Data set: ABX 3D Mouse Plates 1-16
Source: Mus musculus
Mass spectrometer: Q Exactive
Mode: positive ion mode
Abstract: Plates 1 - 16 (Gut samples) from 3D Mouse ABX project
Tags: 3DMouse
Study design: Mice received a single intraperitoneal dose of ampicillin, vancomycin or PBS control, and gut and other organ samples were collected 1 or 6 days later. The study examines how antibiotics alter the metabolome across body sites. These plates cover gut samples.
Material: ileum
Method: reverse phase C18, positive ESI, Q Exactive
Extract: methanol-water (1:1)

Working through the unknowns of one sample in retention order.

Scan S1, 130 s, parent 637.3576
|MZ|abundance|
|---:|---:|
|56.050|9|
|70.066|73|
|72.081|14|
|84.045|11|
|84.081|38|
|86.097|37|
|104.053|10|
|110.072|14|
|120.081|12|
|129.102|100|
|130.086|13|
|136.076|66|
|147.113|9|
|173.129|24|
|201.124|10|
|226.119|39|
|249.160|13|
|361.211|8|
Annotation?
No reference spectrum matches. Formula: undetermined. Fragments with one fitting formula: 173.129 C8H17N2O2+, 136.076 C8H10NO+, 86.097 C5H12N+, 84.081 C5H10N+, 70.066 C4H8N+. Commonly read as 136.076 (tyrosine immonium), 86.097 (leucine or isoleucine immonium), 84.081 (lysine or pipecolate immonium), though other structures fit.

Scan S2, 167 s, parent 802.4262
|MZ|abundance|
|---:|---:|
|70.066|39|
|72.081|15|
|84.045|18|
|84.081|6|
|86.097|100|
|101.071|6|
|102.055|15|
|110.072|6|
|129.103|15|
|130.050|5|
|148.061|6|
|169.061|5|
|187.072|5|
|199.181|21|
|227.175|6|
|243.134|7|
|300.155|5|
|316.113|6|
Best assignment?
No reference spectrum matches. Formula: undetermined. Fragments with one fitting formula: 102.055 C4H8NO2+, 86.097 C5H12N+, 84.045 C4H6NO+, 72.081 C4H10N+, 70.066 C4H8N+. Commonly read as 86.097 (leucine or isoleucine immonium), 84.045 (glutamate or glutamine fragment), 70.066 (proline immonium), though other structures fit.

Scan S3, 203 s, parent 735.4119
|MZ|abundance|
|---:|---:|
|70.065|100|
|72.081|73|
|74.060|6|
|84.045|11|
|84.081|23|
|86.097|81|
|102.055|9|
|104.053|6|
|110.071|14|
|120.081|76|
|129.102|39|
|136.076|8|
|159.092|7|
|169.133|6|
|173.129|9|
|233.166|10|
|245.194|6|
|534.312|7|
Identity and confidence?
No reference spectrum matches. Formula: undetermined. Fragments with one fitting formula: 120.081 C8H10N+, 86.097 C5H12N+, 84.081 C5H10N+, 72.081 C4H10N+, 70.065 C4H8N+. Commonly read as 120.081 (phenylalanine immonium), 86.097 (leucine or isoleucine immonium), 84.081 (lysine or pipecolate immonium), though other structures fit.

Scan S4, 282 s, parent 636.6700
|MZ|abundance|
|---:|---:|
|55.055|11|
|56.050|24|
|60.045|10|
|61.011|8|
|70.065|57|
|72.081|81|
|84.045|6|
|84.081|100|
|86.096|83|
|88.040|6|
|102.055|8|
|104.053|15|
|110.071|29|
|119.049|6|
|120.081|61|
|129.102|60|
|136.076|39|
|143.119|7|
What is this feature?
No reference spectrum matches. Formula: undetermined. Fragments with one fitting formula: 120.081 C8H10N+, 86.096 C5H12N+, 84.081 C5H10N+, 72.081 C4H10N+, 70.065 C4H8N+. Commonly read as 120.081 (phenylalanine immonium), 86.096 (leucine or isoleucine immonium), 84.081 (lysine or pipecolate immonium), though other structures fit.

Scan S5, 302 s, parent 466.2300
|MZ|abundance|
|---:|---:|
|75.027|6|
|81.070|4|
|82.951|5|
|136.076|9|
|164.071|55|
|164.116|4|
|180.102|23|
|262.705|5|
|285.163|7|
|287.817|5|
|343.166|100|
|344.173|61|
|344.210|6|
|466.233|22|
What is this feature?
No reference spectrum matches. Formula: undetermined. Fragments with one fitting formula: 136.076 C8H10NO+.
